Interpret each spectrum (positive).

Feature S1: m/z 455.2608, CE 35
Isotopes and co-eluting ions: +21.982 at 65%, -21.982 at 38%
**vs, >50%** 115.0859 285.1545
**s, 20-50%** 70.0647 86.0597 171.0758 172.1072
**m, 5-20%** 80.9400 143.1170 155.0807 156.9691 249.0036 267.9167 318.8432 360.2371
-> Ion formula probably C20H35N6O6+. Retention time: 9.7 min.
Annotated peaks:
285.1545 C12H21N4O4+ loss of C8H14N2O2
172.1072 C7H14N3O2+
171.0758 C7H11N2O3+
155.0807 C7H11N2O2+
143.1170 C7H15N2O+
115.0859 C5H11N2O+
86.0597 C4H8NO+
70.0647 C4H8N+

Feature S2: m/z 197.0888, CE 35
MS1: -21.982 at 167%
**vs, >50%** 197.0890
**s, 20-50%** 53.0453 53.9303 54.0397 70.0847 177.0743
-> Composition C7H14N2NaO3+; not identified further. Another ion of the same compound would help confirm this. Much of the strong signal is not assigned to this ion. Retention time: 9.7 min.

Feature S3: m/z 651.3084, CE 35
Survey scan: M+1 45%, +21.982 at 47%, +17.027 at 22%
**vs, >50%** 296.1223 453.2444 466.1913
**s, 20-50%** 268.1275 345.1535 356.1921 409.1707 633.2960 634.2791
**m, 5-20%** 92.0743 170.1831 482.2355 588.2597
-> Neutral losses: H2O to 633.2960. Formula candidates: C36H45ClFN4O4+ (score 0.50, explains 94%). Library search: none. Retention time: 9.7 min.

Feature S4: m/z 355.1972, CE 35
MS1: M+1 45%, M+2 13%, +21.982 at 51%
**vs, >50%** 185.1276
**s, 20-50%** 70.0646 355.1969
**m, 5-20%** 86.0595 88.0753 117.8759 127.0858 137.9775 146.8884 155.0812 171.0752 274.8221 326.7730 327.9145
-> No confident formula. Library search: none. Retention time: 9.7 min.

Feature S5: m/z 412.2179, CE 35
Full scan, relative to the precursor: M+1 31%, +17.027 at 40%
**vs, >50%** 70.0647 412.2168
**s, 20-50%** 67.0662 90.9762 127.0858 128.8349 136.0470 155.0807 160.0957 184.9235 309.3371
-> Likely formula C18H29N5O6 ([M+H]+, ion C18H30N5O6+). A better scan would help confirm this. Retention time: 9.7 min.
Annotated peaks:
412.2168 C18H30N5O6+ (precursor)
160.0957 C7H14NO3+
155.0807 C7H11N2O2+
127.0858 C6H11N2O+
70.0647 C4H8N+
Chance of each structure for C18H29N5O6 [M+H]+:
CC(NC(=O)C1CCCN1C(=O)CNC(=O)C(C)NC(=O)C1CCCN1)C(=O)O (in silico) 0.10
none of these 0.90

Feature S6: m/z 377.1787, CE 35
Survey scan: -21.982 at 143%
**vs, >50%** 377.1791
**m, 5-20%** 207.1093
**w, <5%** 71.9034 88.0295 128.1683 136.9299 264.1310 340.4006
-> Composition C16H26N4NaO5+; not identified further. Another ion of the same compound would help confirm this. Retention time: 9.7 min.

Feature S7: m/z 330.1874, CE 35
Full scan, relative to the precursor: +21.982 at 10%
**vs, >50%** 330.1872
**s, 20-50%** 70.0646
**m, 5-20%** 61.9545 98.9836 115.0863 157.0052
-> Likely formula C12H23N7O4 ([M+H]+, ion C12H24N7O4+). A better scan would help confirm this. Retention time: 9.7 min.
Annotated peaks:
330.1872 C12H24N7O4+ (precursor)
115.0863 C5H11N2O+
70.0646 C4H8N+

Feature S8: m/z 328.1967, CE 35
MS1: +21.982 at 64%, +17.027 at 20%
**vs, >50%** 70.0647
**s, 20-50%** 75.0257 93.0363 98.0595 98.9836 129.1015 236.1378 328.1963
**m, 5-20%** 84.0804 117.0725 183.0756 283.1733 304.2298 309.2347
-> Likely formula C14H25N5O4 ([M+H]+, ion C14H26N5O4+). Retention time: 9.7 min.
Annotated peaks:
328.1963 C14H26N5O4+ (precursor)
236.1378 C12H18N3O2+ loss of C2H8N2O2
183.0756 C8H11N2O3+ loss of C6H15N3O
129.1015 C6H13N2O+ loss of C8H13N3O3
98.0595 C5H8NO+
84.0804 C5H10N+
70.0647 C4H8N+
Chance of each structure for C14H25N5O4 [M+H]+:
NCCCCC(NC(=O)C1CCCN1C=O)C(=O)NCC(N)=O (in silico) 0.22
none of these 0.78

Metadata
Species: Homo sapiens
MS platform: Obitrap ID-X Tribrid
Time: 2-10 days (fresh, pre-placement)
Method: HILIC, positive ESI, metabolomics
Clinical group: deceased body donor
Material: tibial bone
Decomposition stage: Fresh
Title: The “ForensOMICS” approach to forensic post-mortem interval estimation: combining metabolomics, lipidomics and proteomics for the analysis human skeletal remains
